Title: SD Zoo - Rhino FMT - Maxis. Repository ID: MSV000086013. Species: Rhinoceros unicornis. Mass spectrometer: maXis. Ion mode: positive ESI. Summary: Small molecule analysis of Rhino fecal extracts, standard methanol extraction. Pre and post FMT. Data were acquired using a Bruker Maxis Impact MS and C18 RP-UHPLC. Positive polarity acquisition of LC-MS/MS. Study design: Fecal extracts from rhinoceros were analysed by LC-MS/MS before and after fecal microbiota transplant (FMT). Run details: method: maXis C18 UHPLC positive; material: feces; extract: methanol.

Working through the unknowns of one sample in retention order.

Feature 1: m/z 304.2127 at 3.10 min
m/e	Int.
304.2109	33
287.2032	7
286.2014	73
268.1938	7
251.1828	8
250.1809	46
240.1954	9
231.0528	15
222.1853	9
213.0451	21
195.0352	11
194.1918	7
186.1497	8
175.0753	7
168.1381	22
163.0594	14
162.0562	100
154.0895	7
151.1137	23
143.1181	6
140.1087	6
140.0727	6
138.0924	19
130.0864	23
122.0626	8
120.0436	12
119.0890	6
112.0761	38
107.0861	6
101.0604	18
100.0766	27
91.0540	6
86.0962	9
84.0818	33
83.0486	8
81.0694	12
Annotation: Likely formula C15H29NO5 ([M+H]+, ion C15H30NO5+).
Assigned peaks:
- 81.0694 C6H9+
- 83.0486 C5H7O+
- 84.0818 C5H10N+
- 86.0962 C5H12N+
- 91.0540 C7H7+
- 100.0766 C5H10NO+
- 101.0604 C5H9O2+
- 107.0861 C8H11+
- 112.0761 C6H10NO+
- 120.0436 C7H6NO+
- 130.0864 C6H12NO2+
- 138.0924 C8H12NO+
- 140.0727 C7H10NO2+
- 140.1087 C8H14NO+
- 151.1137 C10H15O+
- 168.1381 C10H18NO+
- 186.1497 C10H20NO2+
- 194.1918 C13H24N+
- 222.1853 C14H24NO+ loss of CH6O4
- 240.1954 C14H26NO2+ loss of CH2O2 + H2O
- 250.1809 C15H24NO2+ loss of 3 H2O
- 268.1938 C15H26NO3+ loss of 2 H2O
- 286.2014 C15H28NO4+ loss of H2O
- 304.2109 C15H30NO5+ precursor
Structure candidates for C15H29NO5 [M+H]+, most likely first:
- 0.11 O=C(O)CCCCCCCC(O)CNCCCCC(=O)O (in silico)
- 0.89 something else

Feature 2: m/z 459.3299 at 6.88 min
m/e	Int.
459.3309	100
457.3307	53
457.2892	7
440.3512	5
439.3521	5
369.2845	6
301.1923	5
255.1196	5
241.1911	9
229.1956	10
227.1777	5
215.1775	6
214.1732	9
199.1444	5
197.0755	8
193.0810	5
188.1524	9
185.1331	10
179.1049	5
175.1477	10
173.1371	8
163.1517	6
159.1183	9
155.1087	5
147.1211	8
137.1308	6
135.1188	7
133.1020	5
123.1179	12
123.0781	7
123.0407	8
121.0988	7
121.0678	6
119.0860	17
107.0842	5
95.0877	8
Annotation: Low-mass fragments fit 135.1188 C10H15+, 123.1179 C9H15+, 95.0877 C7H11+.

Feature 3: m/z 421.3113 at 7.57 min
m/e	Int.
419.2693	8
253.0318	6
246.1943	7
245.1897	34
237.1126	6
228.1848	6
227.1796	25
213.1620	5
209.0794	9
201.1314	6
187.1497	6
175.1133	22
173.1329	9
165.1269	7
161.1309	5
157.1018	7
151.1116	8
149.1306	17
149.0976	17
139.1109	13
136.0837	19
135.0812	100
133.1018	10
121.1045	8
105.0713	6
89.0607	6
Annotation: Tentative composition C29H41O2+.
Assigned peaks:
- 105.0713 C8H9+
- 133.1018 C10H13+
- 135.0812 C9H11O+
- 139.1109 C9H15O+
- 149.0976 C10H13O+
- 151.1116 C10H15O+
- 157.1018 C12H13+
- 165.1269 C11H17O+
- 173.1329 C13H17+
- 175.1133 C12H15O+
- 187.1497 C14H19+
- 227.1796 C17H23+
- 245.1897 C17H25O+

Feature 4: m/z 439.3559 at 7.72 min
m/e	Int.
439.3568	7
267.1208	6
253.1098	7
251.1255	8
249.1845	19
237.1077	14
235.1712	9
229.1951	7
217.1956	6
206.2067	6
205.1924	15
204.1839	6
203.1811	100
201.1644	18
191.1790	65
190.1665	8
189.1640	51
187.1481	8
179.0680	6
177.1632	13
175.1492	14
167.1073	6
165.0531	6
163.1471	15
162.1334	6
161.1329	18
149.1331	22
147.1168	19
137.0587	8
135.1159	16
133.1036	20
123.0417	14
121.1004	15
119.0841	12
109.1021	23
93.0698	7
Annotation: Likely formula C30H48O3 ([M+H-H2O]+, ion C30H47O2+). Class: Prenol lipids. This scan alone may not settle the call.
Assigned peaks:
- 93.0698 C7H9+
- 109.1021 C8H13+
- 121.1004 C9H13+
- 133.1036 C10H13+
- 135.1159 C10H15+
- 137.0587 C8H9O2+
- 147.1168 C11H15+
- 149.1331 C11H17+
- 161.1329 C12H17+
- 163.1471 C12H19+
- 167.1073 C10H15O2+
- 175.1492 C13H19+
- 177.1632 C13H21+
- 187.1481 C14H19+
- 189.1640 C14H21+
- 191.1790 C14H23+
- 201.1644 C15H21+
- 203.1811 C15H23+
- 217.1956 C16H25+
- 229.1951 C17H25+
- 235.1712 C15H23O2+
- 249.1845 C16H25O2+
- 439.3568 C30H47O2+ precursor
Structure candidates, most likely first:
- 0.13 Oleanolic acid, CC1(C)CCC2(C(=O)O)CCC3(C)C(=CCC4C5(C)CCC(O)C(C)(C)C5CCC43C)C2C1 as [M+H-H2O]+
- 0.11 Ursolic acid, CC1CCC2(C(=O)O)CCC3(C)C(=CCC4C5(C)CCC(O)C(C)(C)C5CCC43C)C2C1C as [M+H-H2O]+
- 0.08 Ursolic acid (Malol), CC1CC(C(=O)O)C2CCC3(C)C(=CCC4C5(C)CCC(O)C(C)(C)C5CCC43C)C2C1C as [M+H-H2O]+
- 0.05 Katonic acid, CC1(C(=O)O)CCC2(C)CCC3(C)C(=CCC4C5(C)CCC(O)C(C)(C)C5CCC43C)C2C1 as [M+H-H2O]+
- 0.04 CC(C)C1=C2CCC3(C)C(CCC4C5C6OC(=O)C5(CCC6(C)C)CCC43C)C2(C)CC1 as [M+H]+
- 0.59 something else
